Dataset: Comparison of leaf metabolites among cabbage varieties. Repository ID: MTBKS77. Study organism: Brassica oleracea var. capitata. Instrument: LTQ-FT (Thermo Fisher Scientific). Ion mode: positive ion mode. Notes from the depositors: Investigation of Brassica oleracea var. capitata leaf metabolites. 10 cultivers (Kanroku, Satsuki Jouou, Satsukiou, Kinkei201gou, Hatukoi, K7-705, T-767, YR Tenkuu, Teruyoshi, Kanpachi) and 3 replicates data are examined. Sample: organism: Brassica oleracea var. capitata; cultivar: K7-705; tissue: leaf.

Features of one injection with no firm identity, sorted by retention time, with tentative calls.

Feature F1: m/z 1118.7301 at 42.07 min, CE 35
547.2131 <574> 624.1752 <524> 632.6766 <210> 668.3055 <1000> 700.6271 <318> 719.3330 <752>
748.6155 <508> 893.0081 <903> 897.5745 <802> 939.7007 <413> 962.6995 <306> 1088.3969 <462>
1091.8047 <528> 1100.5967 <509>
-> Ion formula probably C60H96N9O11+. This ion alone may not settle the call. Confidence 0.59.
Annotated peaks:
  624.1752 C26H26N9O10+

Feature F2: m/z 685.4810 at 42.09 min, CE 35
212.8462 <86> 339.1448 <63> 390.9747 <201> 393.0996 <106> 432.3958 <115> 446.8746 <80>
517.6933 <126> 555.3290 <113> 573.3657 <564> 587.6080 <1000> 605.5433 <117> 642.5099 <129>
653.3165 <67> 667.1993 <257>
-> Ion formula probably C38H70O8P+. A better scan would help confirm this. Much of the strong signal is not assigned to this ion.

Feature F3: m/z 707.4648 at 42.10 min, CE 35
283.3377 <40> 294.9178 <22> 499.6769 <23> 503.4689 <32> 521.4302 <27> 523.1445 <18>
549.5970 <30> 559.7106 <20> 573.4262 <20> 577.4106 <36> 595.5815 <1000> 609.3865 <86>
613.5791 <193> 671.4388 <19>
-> Ion formula probably C38H69NaO8P+. This ion alone may not settle the call. Much of the strong signal is not assigned to this ion.

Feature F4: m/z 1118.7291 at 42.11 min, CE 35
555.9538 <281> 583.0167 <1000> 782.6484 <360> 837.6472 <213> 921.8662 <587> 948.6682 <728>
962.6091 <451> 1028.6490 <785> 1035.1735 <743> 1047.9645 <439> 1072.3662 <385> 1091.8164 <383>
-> Ion formula probably C60H96N9O11+. This ion alone may not settle the call. Much of the strong signal is not assigned to this ion.

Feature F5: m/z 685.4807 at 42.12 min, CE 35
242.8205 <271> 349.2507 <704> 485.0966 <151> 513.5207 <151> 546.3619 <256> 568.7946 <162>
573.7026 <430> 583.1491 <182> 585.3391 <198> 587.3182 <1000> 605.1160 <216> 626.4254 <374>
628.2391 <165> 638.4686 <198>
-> Ion formula probably C38H70O8P+. A better scan would help confirm this. Much of the strong signal is not assigned to this ion.

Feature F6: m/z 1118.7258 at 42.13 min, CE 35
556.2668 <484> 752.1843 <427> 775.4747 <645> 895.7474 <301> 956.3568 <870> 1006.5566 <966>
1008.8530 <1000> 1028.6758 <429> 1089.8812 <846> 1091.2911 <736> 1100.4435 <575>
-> Ion formula probably C60H96N9O11+. This ion alone may not settle the call. Much of the strong signal is not assigned to this ion.

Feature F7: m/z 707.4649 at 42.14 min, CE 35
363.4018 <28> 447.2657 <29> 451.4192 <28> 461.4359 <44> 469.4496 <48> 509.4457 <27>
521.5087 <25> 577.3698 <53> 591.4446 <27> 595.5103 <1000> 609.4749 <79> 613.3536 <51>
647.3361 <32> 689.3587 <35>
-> Ion formula probably C38H69NaO8P+. This ion alone may not settle the call. Much of the strong signal is not assigned to this ion.

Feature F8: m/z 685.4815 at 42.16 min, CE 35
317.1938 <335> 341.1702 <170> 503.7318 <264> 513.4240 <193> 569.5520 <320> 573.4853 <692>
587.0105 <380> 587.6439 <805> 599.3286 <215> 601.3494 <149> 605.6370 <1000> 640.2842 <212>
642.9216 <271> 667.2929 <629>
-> Ion formula probably C38H70O8P+. A better scan would help confirm this. Much of the strong signal is not assigned to this ion.

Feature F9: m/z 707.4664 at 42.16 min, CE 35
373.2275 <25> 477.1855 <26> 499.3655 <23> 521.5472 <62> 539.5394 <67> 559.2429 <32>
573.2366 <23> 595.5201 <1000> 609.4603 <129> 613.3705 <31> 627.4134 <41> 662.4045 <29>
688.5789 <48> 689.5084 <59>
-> Ion formula probably C38H69NaO8P+. This ion alone may not settle the call. Much of the strong signal is not assigned to this ion.

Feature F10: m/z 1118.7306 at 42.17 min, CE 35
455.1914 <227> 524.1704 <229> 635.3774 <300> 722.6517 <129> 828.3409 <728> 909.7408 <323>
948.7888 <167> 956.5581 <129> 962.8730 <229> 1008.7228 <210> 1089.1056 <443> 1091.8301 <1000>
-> Ion formula probably C60H96N9O11+. This ion alone may not settle the call. Much of the strong signal is not assigned to this ion.

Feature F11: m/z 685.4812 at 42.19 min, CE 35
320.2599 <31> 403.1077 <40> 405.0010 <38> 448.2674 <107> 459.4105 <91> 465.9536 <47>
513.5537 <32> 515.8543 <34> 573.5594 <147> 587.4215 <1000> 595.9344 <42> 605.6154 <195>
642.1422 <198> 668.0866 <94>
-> Ion formula probably C38H70O8P+. A better scan would help confirm this. Confidence 0.73.
Annotated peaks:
  587.4215 C36H60O4P+ loss of C2H10O4

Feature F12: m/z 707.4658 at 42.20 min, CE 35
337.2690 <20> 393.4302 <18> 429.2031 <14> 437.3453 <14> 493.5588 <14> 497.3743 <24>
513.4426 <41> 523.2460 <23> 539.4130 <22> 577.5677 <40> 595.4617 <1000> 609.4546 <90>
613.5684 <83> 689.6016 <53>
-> A weak lead: PA 35:3, C38H69O8P, [M+Na]+. This ion alone may not settle the call. Confidence 0.67.

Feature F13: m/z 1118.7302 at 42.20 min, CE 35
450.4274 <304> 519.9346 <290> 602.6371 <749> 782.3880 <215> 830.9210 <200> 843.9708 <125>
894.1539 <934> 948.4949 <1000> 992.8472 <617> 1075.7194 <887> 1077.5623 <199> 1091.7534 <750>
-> Ion formula probably C60H96N9O11+. This ion alone may not settle the call. Much of the strong signal is not assigned to this ion.

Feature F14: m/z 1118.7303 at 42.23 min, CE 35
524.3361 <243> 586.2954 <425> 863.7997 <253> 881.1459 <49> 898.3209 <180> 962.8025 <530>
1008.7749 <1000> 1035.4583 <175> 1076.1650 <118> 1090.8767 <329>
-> Ion formula probably C60H96N9O11+. This ion alone may not settle the call. Much of the strong signal is not assigned to this ion.

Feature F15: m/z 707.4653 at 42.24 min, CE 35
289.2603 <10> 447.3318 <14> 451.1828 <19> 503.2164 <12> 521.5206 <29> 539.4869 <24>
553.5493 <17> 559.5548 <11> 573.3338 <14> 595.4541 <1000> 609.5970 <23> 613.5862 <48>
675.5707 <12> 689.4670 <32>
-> Ion formula probably C38H69NaO8P+. This ion alone may not settle the call.

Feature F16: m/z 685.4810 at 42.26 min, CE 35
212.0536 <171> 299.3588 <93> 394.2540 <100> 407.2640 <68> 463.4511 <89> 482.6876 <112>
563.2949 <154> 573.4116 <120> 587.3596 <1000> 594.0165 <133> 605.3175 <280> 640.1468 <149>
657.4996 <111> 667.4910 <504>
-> Ion formula probably C38H70O8P+. A better scan would help confirm this. Much of the strong signal is not assigned to this ion.

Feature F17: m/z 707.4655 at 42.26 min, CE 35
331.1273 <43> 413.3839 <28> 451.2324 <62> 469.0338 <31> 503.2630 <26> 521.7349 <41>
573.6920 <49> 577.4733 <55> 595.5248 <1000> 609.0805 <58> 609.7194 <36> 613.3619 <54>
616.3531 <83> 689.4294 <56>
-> Ion formula probably C38H69NaO8P+. This ion alone may not settle the call. Much of the strong signal is not assigned to this ion.

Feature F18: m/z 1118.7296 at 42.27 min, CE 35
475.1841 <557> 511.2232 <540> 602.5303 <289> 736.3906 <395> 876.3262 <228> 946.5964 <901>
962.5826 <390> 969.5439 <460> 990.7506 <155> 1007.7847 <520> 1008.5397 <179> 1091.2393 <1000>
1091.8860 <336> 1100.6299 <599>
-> Ion formula probably C60H96N9O11+. This ion alone may not settle the call. Much of the strong signal is not assigned to this ion.

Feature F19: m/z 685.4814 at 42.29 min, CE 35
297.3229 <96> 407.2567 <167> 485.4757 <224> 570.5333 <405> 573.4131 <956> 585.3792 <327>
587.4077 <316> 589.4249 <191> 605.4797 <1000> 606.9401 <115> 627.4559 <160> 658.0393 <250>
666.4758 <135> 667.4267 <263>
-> Ion formula probably C38H70O8P+. A better scan would help confirm this.

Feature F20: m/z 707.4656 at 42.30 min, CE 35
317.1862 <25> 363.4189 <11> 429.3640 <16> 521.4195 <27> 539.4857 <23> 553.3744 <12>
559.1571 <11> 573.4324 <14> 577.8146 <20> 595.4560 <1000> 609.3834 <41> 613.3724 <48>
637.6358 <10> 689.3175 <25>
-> Ion formula probably C38H69NaO8P+. This ion alone may not settle the call.

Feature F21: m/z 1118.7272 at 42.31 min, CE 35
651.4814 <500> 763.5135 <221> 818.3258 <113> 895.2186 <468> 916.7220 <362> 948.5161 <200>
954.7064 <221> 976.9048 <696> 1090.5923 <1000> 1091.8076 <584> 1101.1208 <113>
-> Ion formula probably C60H96N9O11+. This ion alone may not settle the call. Much of the strong signal is not assigned to this ion.

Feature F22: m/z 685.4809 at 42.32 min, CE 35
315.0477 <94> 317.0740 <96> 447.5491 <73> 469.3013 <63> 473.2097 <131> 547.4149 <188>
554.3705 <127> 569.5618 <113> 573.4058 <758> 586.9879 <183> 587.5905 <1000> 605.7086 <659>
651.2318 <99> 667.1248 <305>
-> Ion formula probably C38H70O8P+. A better scan would help confirm this. Much of the strong signal is not assigned to this ion.

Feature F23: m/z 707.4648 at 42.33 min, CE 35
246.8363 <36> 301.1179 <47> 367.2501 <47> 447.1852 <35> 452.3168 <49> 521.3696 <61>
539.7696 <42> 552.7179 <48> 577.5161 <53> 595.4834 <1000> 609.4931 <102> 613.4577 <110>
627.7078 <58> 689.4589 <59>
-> Ion formula probably C38H69NaO8P+. This ion alone may not settle the call.

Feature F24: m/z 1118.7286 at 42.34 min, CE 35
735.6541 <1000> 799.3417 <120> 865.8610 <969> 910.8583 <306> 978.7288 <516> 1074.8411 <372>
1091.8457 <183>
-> Ion formula probably C60H96N9O11+. This ion alone may not settle the call. Much of the strong signal is not assigned to this ion.

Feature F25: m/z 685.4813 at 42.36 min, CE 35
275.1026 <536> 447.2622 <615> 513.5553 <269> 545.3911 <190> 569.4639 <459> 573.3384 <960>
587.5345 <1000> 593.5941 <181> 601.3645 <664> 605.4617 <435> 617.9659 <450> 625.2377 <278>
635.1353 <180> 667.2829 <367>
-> Ion formula probably C38H70O8P+. A better scan would help confirm this. Much of the strong signal is not assigned to this ion.

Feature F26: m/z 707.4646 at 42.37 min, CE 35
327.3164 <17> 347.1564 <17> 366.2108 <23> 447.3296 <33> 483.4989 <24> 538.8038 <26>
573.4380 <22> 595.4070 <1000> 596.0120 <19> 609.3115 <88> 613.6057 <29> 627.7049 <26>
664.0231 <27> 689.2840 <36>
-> A weak lead: PA 35:3, C38H69O8P, [M+Na]+. This ion alone may not settle the call. Confidence 0.57.

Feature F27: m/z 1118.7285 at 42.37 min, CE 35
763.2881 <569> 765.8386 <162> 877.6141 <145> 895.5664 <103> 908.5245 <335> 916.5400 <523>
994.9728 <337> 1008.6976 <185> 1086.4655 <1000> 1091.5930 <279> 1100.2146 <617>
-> Ion formula probably C60H96N9O11+. This ion alone may not settle the call. Much of the strong signal is not assigned to this ion.

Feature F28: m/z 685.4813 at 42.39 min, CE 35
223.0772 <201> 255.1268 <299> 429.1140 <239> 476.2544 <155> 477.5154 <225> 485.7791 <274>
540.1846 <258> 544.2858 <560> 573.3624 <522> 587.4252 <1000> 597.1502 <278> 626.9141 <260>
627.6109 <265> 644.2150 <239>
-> Ion formula probably C38H70O8P+. A better scan would help confirm this. Much of the strong signal is not assigned to this ion.

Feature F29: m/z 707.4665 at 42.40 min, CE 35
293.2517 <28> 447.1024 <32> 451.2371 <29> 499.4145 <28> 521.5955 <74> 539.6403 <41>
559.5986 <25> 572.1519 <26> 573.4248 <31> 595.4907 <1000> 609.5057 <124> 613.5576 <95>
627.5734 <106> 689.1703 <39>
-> Ion formula probably C38H69NaO8P+. This ion alone may not settle the call.
